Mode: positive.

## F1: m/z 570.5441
Very strong (over 50%) | 326.268
Strong (20 to 50%) | 76.040 [C2H6NO2+] 251.236 [C17H31O+] 266.284 [C18H36N+] 552.532 [C35H70NO3+ (loss of H2O)]
Medium (5 to 20%) | 81.070 [C6H9+] 97.101 [C7H13+] 109.099 111.119 121.100 [C9H13+] 123.042 123.116 [C9H15+] 135.116 [C10H15+] 137.129 146.911 149.132 [C11H17+] 162.908 163.149 165.051 233.226 [C17H29+] 235.127 280.259 284.294 [C18H38NO+] 285.299 295.152 309.130 313.268 327.223 327.272 344.276 345.279 534.520 [C35H68NO2+ (loss of 2 H2O)] 553.533 567.458 567.581 568.449
What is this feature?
Best ion formula, uncertain: C35H72NO4+. (p = 0.82). Retention time: 630 s.

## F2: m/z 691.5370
Very strong (over 50%) | 550.518 [C35H68NO3+]
Strong (20 to 50%) | 551.522
Medium (5 to 20%) | 552.530
Weak (up to 5%) | 184.074 267.235 282.277 284.295 308.294 326.308 532.507 553.529 689.495 689.622
Which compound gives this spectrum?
Best ion formula, uncertain: C37H76N2O7P+. (p = 0.59). Retention time: 603 s.

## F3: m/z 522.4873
Very strong (over 50%) | 250.253 [C17H32N+]
Strong (20 to 50%) | 238.252 [C16H32N+]
Medium (5 to 20%) | 251.256 252.268 [C17H34N+] 264.268 [C18H34N+] 268.263 [C17H34NO+] 355.287 519.527 520.528
Weak (up to 5%) | 82.064 95.079 127.110 135.118 151.146 193.081 239.252 254.248 265.273 282.278 [C18H36NO+] 356.292 492.474 504.478 519.260 520.359 520.433 520.483 522.493
What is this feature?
Tentatively the lipid Cer 33:2;O2 (C33H63NO3, [M+H]+). (p = 0.57). Retention time: 604 s.

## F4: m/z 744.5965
Very strong (over 50%) | 264.268 [C18H34N+]
Strong (20 to 50%) | 265.272 546.522 [C36H68NO2+]
Medium (5 to 20%) | 184.072 [C9H12O4+•] 236.237 [C16H30N+] 252.269 [C17H34N+] 282.279 [C18H36NO+] 534.524 [C35H68NO2+] 547.528 548.537 [C36H70NO2+] 564.532 [C36H70NO3+] 565.534 [C40H69O+] 603.534 [C39H71O4+] 726.587 [C42H80NO8+ (loss of H2O)]
Weak (up to 5%) | 224.234 253.270 266.276 283.281 300.287 308.289 310.308 339.287 535.525 [C39H67+] 566.544 604.540 727.587 741.521
Identity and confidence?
Tentatively the lipid HexCer 36:1;O3 (C42H81NO9, [M+H]+). (p = 0.60). Retention time: 612 s.

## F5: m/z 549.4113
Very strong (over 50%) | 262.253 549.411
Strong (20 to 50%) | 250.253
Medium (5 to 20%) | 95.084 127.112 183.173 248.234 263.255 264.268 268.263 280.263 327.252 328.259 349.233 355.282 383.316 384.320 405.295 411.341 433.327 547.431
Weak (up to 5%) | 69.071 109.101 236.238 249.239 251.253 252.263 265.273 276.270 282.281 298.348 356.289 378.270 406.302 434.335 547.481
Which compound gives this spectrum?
Best ion formula, uncertain: C31H58NaO6+. This scan alone may not settle the call. Some main peaks are unassigned, so the spectrum may be mixed. Retention time: 630 s.

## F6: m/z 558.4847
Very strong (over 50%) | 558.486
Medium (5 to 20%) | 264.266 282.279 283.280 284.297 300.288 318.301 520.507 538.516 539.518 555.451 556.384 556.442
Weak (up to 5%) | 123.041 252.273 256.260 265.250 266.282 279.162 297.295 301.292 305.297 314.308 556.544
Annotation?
Composition C34H65NNaO3+; not identified further. Another ion of the same compound would help confirm this. Retention time: 614 s.

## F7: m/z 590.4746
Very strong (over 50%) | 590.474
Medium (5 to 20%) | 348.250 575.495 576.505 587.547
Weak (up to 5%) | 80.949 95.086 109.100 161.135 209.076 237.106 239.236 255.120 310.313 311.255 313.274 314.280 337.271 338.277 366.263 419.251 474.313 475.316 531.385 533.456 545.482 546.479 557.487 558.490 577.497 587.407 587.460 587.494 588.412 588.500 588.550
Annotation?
Best ion formula, uncertain: C34H65NNaO5+. This scan alone may not settle the call. Retention time: 631 s.

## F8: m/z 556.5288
Very strong (over 50%) | 264.268 [C18H34N+] 282.278 [C18H36NO+] 300.290 [C18H38NO2+] 538.518 [C34H68NO3+ (loss of H2O)]
Strong (20 to 50%) | 252.268 [C17H34N+] 256.263 [C16H34NO+] 318.299 [C18H40NO3+] 539.521
Medium (5 to 20%) | 265.256 265.269 270.280 283.283 301.292 520.510 [C34H66NO2+ (loss of 2 H2O)] 556.531 [C34H70NO4+ precursor]
Weak (up to 5%) | 81.070 95.086 97.099 109.099 121.101 253.270 257.267 266.257 284.286 319.301 502.496 506.490 518.491 521.506 540.523
What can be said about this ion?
Tentatively the lipid Cer 34:0;O3 (C34H69NO4, [M+H]+). (p = 0.58). Retention time: 618 s.

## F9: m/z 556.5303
Very strong (over 50%) | 284.294 [C18H38NO+] 538.517 [C34H68NO3+ (loss of H2O)]
Strong (20 to 50%) | 266.284 [C18H36N+] 272.260 539.518
Medium (5 to 20%) | 95.086 97.101 [C7H13+] 109.101 [C8H13+] 181.084 252.269 [C17H34N+] 253.103 254.247 [C16H32NO+] 254.283 [C17H36N+] 267.287 282.276 285.296 286.273 [C17H36NO2+] 298.312 299.311 300.289 [C18H38NO2+] 301.300 520.510 [C34H66NO2+ (loss of 2 H2O)] 538.462 540.525 553.294 553.560 553.631 554.309 554.549
Weak (up to 5%) | 81.070 [C6H9+] 165.088 195.100 267.117 273.262 295.154 554.478
Best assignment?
Likely the lipid Cer 34:0;O3 (C34H69NO4, [M+H]+). (p = 0.82). Retention time: 639 s.

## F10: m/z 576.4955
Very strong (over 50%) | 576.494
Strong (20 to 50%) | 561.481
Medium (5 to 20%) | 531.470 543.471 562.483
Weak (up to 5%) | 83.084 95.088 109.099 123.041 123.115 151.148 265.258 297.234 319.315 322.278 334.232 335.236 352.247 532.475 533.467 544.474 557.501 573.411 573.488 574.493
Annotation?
Composition C34H67NNaO4+; not identified further. Another ion of the same compound would help confirm this. Retention time: 620 s.

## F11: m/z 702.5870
Very strong (over 50%) | 522.524 [C34H68NO2+]
Strong (20 to 50%) | 284.295 [C18H38NO+] 523.527 540.534 [C34H70NO3+]
Medium (5 to 20%) | 256.264 [C16H34NO+] 266.284 [C18H36N+] 285.298 302.305 [C18H40NO2+] 504.514 [C34H66NO+] 524.529 541.538
Weak (up to 5%) | 257.266 267.287 303.308 505.515 542.542
Annotation?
Tentatively the lipid HexCer 34:0;O2 (C40H79NO8, [M+H]+). (p = 0.64). Retention time: 600 s.

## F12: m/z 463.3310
Very strong (over 50%) | 251.081 [C15H11N2O2+] 351.204 [C22H27N2O2+]
Strong (20 to 50%) | 252.085 350.198 [C22H26N2O2+•] 463.331 [C30H43N2O2+ precursor]
Medium (5 to 20%) | 239.081 [C14H11N2O2+] 352.208 363.208 [C23H27N2O2+]
Weak (up to 5%) | 238.074 240.083 253.090 294.135 461.484
What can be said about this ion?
[M+H]+ of C30H42N2O2; a weak lead is 1,4-bis(octylamino)anthracene-9,10-dione, CCCCCCCCNc1ccc(NCCCCCCCC)c2c1C(=O)c1ccccc1C2=O or something close to it. Class: Anthracenes. (p = 0.52). Retention time: 612 s.
Chance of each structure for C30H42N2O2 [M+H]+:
- 1,4-bis(octylamino)anthracene-9,10-dione, CCCCCCCCNc1ccc(NCCCCCCCC)c2c1C(=O)c1ccccc1C2=O (26%)
- 1,4-bis(2-ethylhexylamino)anthracene-9,10-dione, CCCCC(CC)CNc1ccc(NCC(CC)CCCC)c2c1C(=O)c1ccccc1C2=O (26%)
- none of these (48%)

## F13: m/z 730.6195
Very strong (over 50%) | 550.555 [C36H72NO2+]
Strong (20 to 50%) | 284.295 [C18H38NO+] 551.558 568.565 [C36H74NO3+]
Medium (5 to 20%) | 266.285 285.298 302.306 [C18H40NO2+] 532.545 [C36H70NO+] 552.563 569.568
Weak (up to 5%) | 267.288 303.308 533.548 570.575 727.525 727.570 728.574
What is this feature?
Likely the lipid HexCer 36:0;O2 (C42H83NO8, [M+H]+). (p = 0.84). Retention time: 636 s.

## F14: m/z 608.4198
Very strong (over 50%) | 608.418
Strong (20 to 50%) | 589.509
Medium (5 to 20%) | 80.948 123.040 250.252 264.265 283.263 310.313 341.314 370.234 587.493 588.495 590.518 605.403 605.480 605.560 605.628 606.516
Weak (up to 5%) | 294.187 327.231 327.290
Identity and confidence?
Best ion formula, uncertain: C36H60NNaO3P+. Another ion of the same compound would help confirm this. Retention time: 632 s.

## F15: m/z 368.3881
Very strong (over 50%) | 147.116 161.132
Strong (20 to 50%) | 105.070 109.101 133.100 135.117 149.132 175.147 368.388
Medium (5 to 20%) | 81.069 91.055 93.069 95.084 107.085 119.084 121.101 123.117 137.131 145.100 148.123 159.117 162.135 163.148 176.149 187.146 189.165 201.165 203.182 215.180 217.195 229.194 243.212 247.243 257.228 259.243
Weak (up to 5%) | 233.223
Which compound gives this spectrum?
Best ion formula, uncertain: C24H50NO+. This scan alone may not settle the call. Retention time: 625 s.

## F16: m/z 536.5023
Very strong (over 50%) | 262.252 [C18H32N+]
Medium (5 to 20%) | 250.253 [C17H32N+] 263.255 280.262 [C18H34NO+]
Weak (up to 5%) | 251.256 256.264 264.265 281.267 518.494
Annotation?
Tentatively the lipid Cer 34:2;O2 (C34H65NO3, [M+H]+). (p = 0.54). Retention time: 612 s.

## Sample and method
Source: Homo sapiens
MS platform: maXis
Material: saliva
Time: time point 9
Extract: methanol
Project: SEED - Saliva Metabolomics
Accession: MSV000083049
